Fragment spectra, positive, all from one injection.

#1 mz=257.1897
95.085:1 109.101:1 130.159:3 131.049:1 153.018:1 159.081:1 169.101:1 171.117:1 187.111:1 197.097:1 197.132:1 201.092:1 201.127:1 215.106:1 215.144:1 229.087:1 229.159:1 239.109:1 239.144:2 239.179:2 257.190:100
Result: Tentative composition C18H25O+. Retention time: 565 s.

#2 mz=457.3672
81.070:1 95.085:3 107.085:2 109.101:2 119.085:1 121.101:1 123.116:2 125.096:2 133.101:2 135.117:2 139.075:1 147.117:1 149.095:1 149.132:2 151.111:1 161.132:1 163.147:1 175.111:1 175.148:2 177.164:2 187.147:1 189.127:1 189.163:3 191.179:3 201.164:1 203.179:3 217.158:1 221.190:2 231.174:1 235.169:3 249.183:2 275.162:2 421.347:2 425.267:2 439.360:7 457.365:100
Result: Ion formula C30H49O3+; adduct and structure open. Confidence 1.00. Retention time: 582 s.
Peak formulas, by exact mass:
- m/z 457.365 C30H49O3+ (precursor)
- m/z 421.347 C30H45O+
- m/z 235.169 C15H23O2+
- m/z 231.174 C16H23O+
- m/z 221.190 C15H25O+
- m/z 217.158 C15H21O+
- m/z 203.179 C15H23+
- m/z 201.164 C15H21+
- m/z 191.179 C14H23+
- m/z 189.163 C14H21+
- m/z 189.127 C13H17O+
- m/z 187.147 C14H19+
- m/z 177.164 C13H21+
- m/z 175.148 C13H19+
- m/z 175.111 C12H15O+
- m/z 163.147 C12H19+
- m/z 161.132 C12H17+
- m/z 151.111 C10H15O+
- m/z 149.132 C11H17+
- m/z 149.095 C10H13O+
- m/z 147.117 C11H15+
- m/z 139.075 C8H11O2+
- m/z 135.117 C10H15+
- m/z 133.101 C10H13+
- m/z 125.096 C8H13O+
- m/z 123.116 C9H15+
- m/z 121.101 C9H13+
- m/z 119.085 C9H11+
- m/z 109.101 C8H13+
- m/z 107.085 C8H11+
- m/z 95.085 C7H11+
- m/z 81.070 C6H9+

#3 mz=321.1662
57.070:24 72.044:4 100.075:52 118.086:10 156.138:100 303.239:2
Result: Precursor loses C8H13NO5 to 118.086. By mass alone: 156.138 C9H18NO+, 118.086 C5H12NO2+, 100.075 C5H10NO+, 57.070 C4H9+. Formula candidates: C14H29N2O2S2+ 0.13. Retention time: 585 s.

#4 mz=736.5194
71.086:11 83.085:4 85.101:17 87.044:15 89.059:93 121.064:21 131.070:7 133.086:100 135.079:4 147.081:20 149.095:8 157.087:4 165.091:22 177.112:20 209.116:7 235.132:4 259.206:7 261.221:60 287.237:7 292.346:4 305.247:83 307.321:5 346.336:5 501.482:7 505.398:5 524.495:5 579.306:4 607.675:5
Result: C38H74NO12+; most likely C38H70O12 as [M+NH4]+. No structure assigned. Class: Phenol ethers. Confidence 0.80. Retention time: 602 s.
Ranked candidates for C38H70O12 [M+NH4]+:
- CCCCCCCCCCc1ccc(OCCOCCOCCOCCOCCOCCOCCOCCOCCOCCOCCO)cc1 (in silico), p=12%
- something else, p=88%
Peak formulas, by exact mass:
- m/z 305.247 C20H33O2+
- m/z 287.237 C20H31O+
- m/z 261.221 C18H29O+
- m/z 259.206 C18H27O+
- m/z 235.132 C14H19O3+
- m/z 209.116 C12H17O3+
- m/z 177.112 C8H17O4+
- m/z 165.091 C10H13O2+
- m/z 149.095 C10H13O+
- m/z 147.081 C10H11O+
- m/z 135.079 C9H11O+
- m/z 133.086 C6H13O3+
- m/z 131.070 C6H11O3+
- m/z 121.064 C8H9O+
- m/z 89.059 C4H9O2+
- m/z 87.044 C4H7O2+
- m/z 85.101 C6H13+
- m/z 83.085 C6H11+
- m/z 71.086 C5H11+

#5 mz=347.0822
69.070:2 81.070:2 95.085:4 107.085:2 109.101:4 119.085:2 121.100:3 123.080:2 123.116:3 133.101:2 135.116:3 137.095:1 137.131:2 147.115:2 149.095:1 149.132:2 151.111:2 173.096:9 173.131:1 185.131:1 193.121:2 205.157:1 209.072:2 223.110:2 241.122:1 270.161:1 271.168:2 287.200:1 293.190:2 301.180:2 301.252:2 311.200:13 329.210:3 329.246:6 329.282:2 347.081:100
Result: By mass alone: 133.101 C10H13+, 123.116 C9H15+, 123.080 C8H11O+, 109.101 C8H13+, 95.085 C7H11+, 81.070 C6H9+, 69.070 C5H9+. Retention time: 607 s.

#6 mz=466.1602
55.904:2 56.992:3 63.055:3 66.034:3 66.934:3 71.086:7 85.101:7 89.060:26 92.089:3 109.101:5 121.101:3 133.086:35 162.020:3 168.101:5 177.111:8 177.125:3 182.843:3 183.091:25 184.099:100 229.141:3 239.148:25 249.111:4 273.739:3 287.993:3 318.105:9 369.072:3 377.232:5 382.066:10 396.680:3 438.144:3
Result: By mass alone: 133.086 C6H13O3+, 109.101 C8H13+, 89.060 C4H9O2+, 85.101 C6H13+, 71.086 C5H11+. Retention time: 616 s.

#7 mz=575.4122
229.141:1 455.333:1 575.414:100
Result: C29H60NaO9+; most likely C29H60O9 as [M+Na]+. No structure assigned. Class: Organooxygen compounds. Another ion of the same compound would help confirm this. Confidence 0.90. Retention time: 621 s.
Peak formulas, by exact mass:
- m/z 575.414 C29H60NaO9+ (precursor)
- m/z 455.333 C24H48NaO6+
- m/z 229.141 C10H22NaO4+

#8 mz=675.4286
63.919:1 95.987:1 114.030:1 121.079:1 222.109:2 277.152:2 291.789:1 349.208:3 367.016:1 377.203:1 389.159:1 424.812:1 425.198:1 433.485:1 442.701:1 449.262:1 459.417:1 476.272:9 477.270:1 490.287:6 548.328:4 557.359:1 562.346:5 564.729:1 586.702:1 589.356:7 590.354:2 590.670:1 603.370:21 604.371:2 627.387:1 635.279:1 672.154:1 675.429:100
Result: C34H60N4NaO8+; most likely C34H60N4O8 as [M+Na]+. No structure assigned. Class: Peptidomimetics. Confidence 0.93. Retention time: 624 s.
Ranked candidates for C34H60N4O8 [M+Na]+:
- CC(C)CC1NC(=O)C(C(C)C)NC(=O)C(C(C)C)OC(=O)C(CC(C)C)N(C)C(=O)C(C(C)C)NC(=O)C(CC(C)C)OC1=O, p=6%
- Sporidesmolide II, CCC(C)C1N=C(O)C(C(C)C)OC(=O)C(CC(C)C)N(C)C(=O)C(C(C)C)N=C(O)C(C(C)C)OC(=O)C(CC(C)C)N=C1O, p=5%
- CC(C)CC1C(=O)OC(C(C)C)C(=O)NC(C(C)C)C(=O)N(C)C(CC(C)C)C(=O)OC(C(C)C)C(=O)NC(C(C)C)C(=O)N1C (in silico), p=4%
- CCC(C)C1C(=O)OC(C(C)C)C(=O)NC(C(C)C)C(=O)N(C)C(CC(C)C)C(=O)OC(C(C)C)C(=O)NC(C(C)C)C(=O)N1C (in silico), p=3%
- something else, p=82%
Peak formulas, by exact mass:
- m/z 675.429 C34H60N4NaO8+ (precursor)
- m/z 589.356 C29H50N4NaO7+
- m/z 562.346 C28H49N3NaO7+
- m/z 557.359 C32H49N2O6+
- m/z 490.287 C24H41N3NaO6+
- m/z 476.272 C23H39N3NaO6+
- m/z 449.262 C22H38N2NaO6+
- m/z 277.152 C13H22N2NaO3+
- m/z 222.109 C10H17NNaO3+

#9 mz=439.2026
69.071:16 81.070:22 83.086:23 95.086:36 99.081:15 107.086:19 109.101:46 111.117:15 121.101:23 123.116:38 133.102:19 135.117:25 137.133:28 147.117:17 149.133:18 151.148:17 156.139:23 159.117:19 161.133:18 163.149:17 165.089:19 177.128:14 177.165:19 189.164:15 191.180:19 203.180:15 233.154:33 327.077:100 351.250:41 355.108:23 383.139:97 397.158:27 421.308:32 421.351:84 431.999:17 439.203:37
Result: Tentative composition C26H32O4P+. Confidence 0.50. Retention time: 645 s.
Peak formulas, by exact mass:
- m/z 439.203 C26H32O4P+ (precursor)
- m/z 383.139 C22H24O4P+
- m/z 355.108 C20H20O4P+
- m/z 327.077 C18H16O4P+
- m/z 189.164 C14H21+
- m/z 177.165 C13H21+
- m/z 177.128 C12H17O+
- m/z 163.149 C12H19+
- m/z 161.133 C12H17+
- m/z 159.117 C12H15+
- m/z 151.148 C11H19+
- m/z 149.133 C11H17+
- m/z 147.117 C11H15+
- m/z 137.133 C10H17+
- m/z 135.117 C10H15+
- m/z 133.102 C10H13+
- m/z 123.116 C9H15+
- m/z 121.101 C9H13+
- m/z 111.117 C8H15+
- m/z 109.101 C8H13+
- m/z 107.086 C8H11+
- m/z 99.081 C6H11O+
- m/z 95.086 C7H11+
- m/z 83.086 C6H11+
- m/z 81.070 C6H9+
- m/z 69.071 C5H9+

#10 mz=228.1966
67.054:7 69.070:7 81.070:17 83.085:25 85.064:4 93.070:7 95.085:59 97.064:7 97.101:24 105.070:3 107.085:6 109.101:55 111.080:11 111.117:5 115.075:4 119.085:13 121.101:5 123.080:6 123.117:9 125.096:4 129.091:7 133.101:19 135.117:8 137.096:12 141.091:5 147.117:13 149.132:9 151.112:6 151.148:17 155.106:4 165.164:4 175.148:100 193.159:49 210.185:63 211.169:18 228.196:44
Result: Precursor loses NH3 to 211.169, H2O to 210.185, H2O + NH3 to 193.159. By mass alone: 151.148 C11H19+, 129.091 C7H13O2+, 123.117 C9H15+, 111.117 C8H15+, 111.080 C7H11O+, 109.101 C8H13+, 97.101 C7H13+, 97.064 C6H9O+, 95.085 C7H11+, 83.085 C6H11+, 81.070 C6H9+, 69.070 C5H9+, 67.054 C5H7+. Retention time: 646 s.

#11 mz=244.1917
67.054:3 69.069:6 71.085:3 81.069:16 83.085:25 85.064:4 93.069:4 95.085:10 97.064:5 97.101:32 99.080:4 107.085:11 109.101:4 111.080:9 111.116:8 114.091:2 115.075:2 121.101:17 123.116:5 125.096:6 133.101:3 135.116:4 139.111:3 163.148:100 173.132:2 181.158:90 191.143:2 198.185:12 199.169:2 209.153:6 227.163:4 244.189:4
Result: By mass alone: 125.096 C8H13O+, 123.116 C9H15+, 111.116 C8H15+, 111.080 C7H11O+, 97.101 C7H13+, 97.064 C6H9O+, 95.085 C7H11+, 83.085 C6H11+, 81.069 C6H9+, 69.069 C5H9+. Retention time: 646 s.

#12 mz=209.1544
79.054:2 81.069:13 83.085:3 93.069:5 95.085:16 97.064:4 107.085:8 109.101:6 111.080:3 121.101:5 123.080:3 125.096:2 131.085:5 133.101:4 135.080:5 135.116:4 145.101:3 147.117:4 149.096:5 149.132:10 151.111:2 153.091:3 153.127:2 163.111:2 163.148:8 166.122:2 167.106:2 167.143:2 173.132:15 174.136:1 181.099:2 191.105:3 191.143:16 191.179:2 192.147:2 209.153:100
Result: Precursor loses H2O to 191.143, 2 H2O to 173.132, C2H6O to 163.111, C2H4O2 to 149.132. By mass alone: 167.143 C11H19O+, 163.148 C12H19+, 163.111 C11H15O+, 153.127 C10H17O+, 151.111 C10H15O+, 149.132 C11H17+, 149.096 C10H13O+, 147.117 C11H15+, 135.116 C10H15+, 135.080 C9H11O+, 133.101 C10H13+, 125.096 C8H13O+, 123.080 C8H11O+, 121.101 C9H13+, 111.080 C7H11O+, 109.101 C8H13+, 107.085 C8H11+, 97.064 C6H9O+, 95.085 C7H11+, 93.069 C7H9+, 83.085 C6H11+, 81.069 C6H9+, 79.054 C6H7+. Retention time: 646 s.

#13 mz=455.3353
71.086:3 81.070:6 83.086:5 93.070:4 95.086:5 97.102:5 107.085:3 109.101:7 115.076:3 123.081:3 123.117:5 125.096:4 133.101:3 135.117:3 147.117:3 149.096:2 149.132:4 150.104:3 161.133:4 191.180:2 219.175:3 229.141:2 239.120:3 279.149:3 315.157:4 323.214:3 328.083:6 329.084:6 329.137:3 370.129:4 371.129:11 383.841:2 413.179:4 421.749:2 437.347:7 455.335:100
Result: Tentative composition C24H48NaO6+. Another ion of the same compound would help confirm this. Confidence 0.55. Retention time: 652 s.
Peak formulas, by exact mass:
- m/z 455.335 C24H48NaO6+ (precursor)
- m/z 229.141 C10H22NaO4+
- m/z 219.175 C15H23O+
- m/z 191.180 C14H23+
- m/z 161.133 C12H17+
- m/z 150.104 C10H14O+•
- m/z 149.132 C11H17+
- m/z 149.096 C10H13O+
- m/z 147.117 C11H15+
- m/z 135.117 C10H15+
- m/z 133.101 C10H13+
- m/z 125.096 C8H13O+
- m/z 123.117 C9H15+
- m/z 123.081 C8H11O+
- m/z 115.076 C6H11O2+
- m/z 109.101 C8H13+
- m/z 107.085 C8H11+
- m/z 97.102 C7H13+
- m/z 95.086 C7H11+
- m/z 93.070 C7H9+
- m/z 83.086 C6H11+
- m/z 81.070 C6H9+
- m/z 71.086 C5H11+

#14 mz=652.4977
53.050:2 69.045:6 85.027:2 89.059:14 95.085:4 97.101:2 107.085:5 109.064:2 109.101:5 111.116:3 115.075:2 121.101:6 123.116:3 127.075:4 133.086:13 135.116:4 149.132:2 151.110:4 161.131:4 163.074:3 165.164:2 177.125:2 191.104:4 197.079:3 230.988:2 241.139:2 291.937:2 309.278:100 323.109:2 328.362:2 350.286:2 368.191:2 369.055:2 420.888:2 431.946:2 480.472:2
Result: C34H70NO10+; most likely C34H66O10 as [M+NH4]+. No structure assigned. A better scan would help confirm this. Confidence 0.75. Retention time: 652 s.
Ranked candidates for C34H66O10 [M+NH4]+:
- CCCCCCCCC=CCCCCCCCC(=O)OCCOCCOCCOCCOCCOCCOCCOCCO, p=41%
- something else, p=59%
Peak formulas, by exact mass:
- m/z 309.278 C20H37O2+
- m/z 121.101 C9H13+
- m/z 109.101 C8H13+
- m/z 107.085 C8H11+

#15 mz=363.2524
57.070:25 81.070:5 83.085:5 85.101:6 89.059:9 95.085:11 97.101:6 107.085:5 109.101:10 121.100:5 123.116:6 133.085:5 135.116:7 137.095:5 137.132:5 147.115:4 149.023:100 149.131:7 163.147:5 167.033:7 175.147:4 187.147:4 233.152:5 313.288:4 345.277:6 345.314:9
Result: C22H35O4+; most likely C22H34O4 as [M+H]+. No structure assigned. A better scan would help confirm this. Confidence 0.86. Retention time: 653 s.
Peak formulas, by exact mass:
- m/z 187.147 C14H19+
- m/z 175.147 C13H19+
- m/z 167.033 C8H7O4+
- m/z 149.131 C11H17+
- m/z 149.023 C8H5O3+
- m/z 137.132 C10H17+
- m/z 137.095 C9H13O+
- m/z 135.116 C10H15+
- m/z 123.116 C9H15+
- m/z 121.100 C9H13+
- m/z 109.101 C8H13+
- m/z 107.085 C8H11+
- m/z 97.101 C7H13+
- m/z 95.085 C7H11+
- m/z 85.101 C6H13+
- m/z 83.085 C6H11+
- m/z 81.070 C6H9+
- m/z 57.070 C4H9+

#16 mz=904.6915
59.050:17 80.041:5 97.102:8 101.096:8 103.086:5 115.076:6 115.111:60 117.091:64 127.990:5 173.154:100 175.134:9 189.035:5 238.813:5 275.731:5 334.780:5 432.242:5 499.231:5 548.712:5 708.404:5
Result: Tentative composition C46H98NO15+. Confidence 0.61. Retention time: 659 s.
Ranked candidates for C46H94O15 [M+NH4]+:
- CCCCOCC(C)OCC(C)OCC(C)OCC(C)OCC(C)OCC(C)OCC(C)OCC(C)OCC(C)OCC(C)OCC(C)OCC(C)OCC(C)OCC(C)O, p=38%
- CCCCOC(C)COC(C)COC(C)COC(C)COC(C)COC(C)COC(C)COC(C)COC(C)COC(C)COC(C)COC(C)COC(C)COC(C)CO, p=11%
- something else, p=51%
Peak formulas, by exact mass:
- m/z 173.154 C10H21O2+
- m/z 117.091 C6H13O2+
- m/z 115.111 C7H15O+
- m/z 115.076 C6H11O2+
- m/z 101.096 C6H13O+
- m/z 97.102 C7H13+
- m/z 59.050 C3H7O+

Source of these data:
Source given for the study: environmental samples
Acquired on: LTQ Orbitrap Elite
Sample: setting: coastal air; material: aerosol; method: LC-MS/MS positive mode, LTQ Orbitrap Elite; latitude and longitude as deposited: 32.87 N, 117.25 W
Title: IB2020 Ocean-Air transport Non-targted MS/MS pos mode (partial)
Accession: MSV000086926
